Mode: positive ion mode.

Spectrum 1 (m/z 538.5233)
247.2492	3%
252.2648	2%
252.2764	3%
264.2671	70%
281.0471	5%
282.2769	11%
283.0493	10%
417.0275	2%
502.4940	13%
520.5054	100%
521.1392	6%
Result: Tentatively the lipid Cer 34:1;O2 (C34H67NO3, [M+H]+). (p = 0.56). tR 6.9 min.
Fragment ions: m/z 520.5054 C34H66NO2+ (H2O lost); m/z 502.4940 C34H64NO+ (2 H2O lost); m/z 282.2769 C18H36NO+; m/z 264.2671 C18H34N+

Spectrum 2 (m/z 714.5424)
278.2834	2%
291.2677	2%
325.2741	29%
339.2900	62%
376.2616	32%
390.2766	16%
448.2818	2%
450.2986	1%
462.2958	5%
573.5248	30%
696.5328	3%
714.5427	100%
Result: Best ion formula, uncertain: C40H77NO7P+. tR 7.0 min.
Fragment ions: m/z 714.5427 C40H77NO7P+ (precursor); m/z 696.5328 C40H75NO6P+ (H2O lost); m/z 573.5248 C38H69O3+ (C2H8NO4P lost); m/z 462.2958 C23H45NO6P+; m/z 339.2900 C21H39O3+; m/z 325.2741 C20H37O3+

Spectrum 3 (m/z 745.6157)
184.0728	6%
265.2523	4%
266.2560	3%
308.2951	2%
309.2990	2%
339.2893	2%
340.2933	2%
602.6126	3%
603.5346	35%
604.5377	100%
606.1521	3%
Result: Best ion formula, uncertain: C42H86N2O6P+. tR 7.0 min.

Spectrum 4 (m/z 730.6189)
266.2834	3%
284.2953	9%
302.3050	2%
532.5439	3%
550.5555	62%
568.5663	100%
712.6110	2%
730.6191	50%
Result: Likely the lipid HexCer 36:0;O2 (C42H83NO8, [M+H]+). (p = 0.81). tR 7.1 min.
Fragment ions: m/z 730.6191 C42H84NO8+ (precursor); m/z 568.5663 C36H74NO3+ (C6H10O5 lost); m/z 550.5555 C36H72NO2+ (C6H12O6 lost); m/z 284.2953 C18H38NO+

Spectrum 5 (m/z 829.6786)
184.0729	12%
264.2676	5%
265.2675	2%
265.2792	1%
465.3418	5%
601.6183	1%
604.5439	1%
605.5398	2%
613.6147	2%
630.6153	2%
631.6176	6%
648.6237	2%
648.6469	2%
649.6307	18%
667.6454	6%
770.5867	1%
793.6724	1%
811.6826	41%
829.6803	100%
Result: Best ion formula, uncertain: C47H94N2O7P+. A better scan would help confirm this. tR 7.1 min.

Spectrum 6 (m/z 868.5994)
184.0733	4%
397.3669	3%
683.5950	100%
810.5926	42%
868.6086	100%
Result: Best ion formula, uncertain: C48H87NO10P+. Likely class: Glycerophospholipids. (p = 0.86). tR 7.2 min.
Fragment ions: m/z 868.6086 C48H87NO10P+ (precursor); m/z 683.5950 C45H79O4+ (C3H8NO6P lost)

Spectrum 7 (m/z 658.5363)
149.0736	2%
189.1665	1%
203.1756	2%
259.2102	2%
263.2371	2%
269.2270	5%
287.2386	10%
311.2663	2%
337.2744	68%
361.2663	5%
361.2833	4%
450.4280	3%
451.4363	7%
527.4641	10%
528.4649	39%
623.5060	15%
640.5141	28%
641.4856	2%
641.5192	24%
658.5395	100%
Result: Best ion formula, uncertain: C41H72NO5+. tR 7.2 min.
Fragment ions: m/z 658.5395 C41H72NO5+ (precursor); m/z 528.4649 C39H60+•; m/z 527.4641 C32H63O5+ (C9H9N lost); m/z 450.4280 C29H56NO2+; m/z 337.2744 C21H37O3+; m/z 269.2270 C20H29+

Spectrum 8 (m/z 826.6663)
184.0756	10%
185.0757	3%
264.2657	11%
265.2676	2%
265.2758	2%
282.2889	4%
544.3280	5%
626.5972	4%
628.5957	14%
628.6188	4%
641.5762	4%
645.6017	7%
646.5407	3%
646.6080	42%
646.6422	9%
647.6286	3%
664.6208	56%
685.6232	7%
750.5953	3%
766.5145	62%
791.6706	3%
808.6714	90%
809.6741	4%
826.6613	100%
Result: Best ion formula, uncertain: C48H93NO7P+. This ion alone may not settle the call. tR 7.2 min.

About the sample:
Source: Mus musculus
Strain: C57BL/6
Material: sciatic nerve
Time: 24 weeks of age
Treatment: high-fat diet plus streptozotocin
Data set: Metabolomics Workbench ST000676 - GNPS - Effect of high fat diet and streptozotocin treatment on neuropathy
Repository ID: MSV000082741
